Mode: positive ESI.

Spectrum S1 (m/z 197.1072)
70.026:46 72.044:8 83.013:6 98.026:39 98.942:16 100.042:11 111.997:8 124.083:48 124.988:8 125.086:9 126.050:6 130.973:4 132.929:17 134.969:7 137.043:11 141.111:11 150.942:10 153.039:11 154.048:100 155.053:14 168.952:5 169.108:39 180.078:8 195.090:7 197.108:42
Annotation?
No annotation. Retention 198 s.

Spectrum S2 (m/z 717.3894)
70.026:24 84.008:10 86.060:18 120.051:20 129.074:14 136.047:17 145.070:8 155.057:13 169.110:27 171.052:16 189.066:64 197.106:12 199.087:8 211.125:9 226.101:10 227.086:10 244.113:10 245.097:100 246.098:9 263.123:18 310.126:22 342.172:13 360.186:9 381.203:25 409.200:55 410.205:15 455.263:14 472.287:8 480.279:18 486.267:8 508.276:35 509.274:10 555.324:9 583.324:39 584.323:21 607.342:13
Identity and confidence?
Fragments with one fitting formula: 86.060 C4H8NO+, 84.008 C3H2NO2+. Retention 218 s.

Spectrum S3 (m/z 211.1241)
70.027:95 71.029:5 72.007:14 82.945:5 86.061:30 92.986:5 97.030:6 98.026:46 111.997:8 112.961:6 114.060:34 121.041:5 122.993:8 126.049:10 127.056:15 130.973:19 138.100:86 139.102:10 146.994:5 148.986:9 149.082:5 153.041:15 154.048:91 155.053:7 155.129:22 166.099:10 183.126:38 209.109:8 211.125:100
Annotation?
Unknown. Retention 220 s.

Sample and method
Species: Roseomonas sp.
Acquired on: impact HD
Study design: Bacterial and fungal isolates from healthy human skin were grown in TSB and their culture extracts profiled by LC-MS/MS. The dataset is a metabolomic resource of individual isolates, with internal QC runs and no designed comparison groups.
Material: culture extract of skin isolate
Medium: TSB
Setting: human skin isolate
Extract: SPE HLB, 100% MeOH elution
Data set: Human Skin Microbiome Isolates
MassIVE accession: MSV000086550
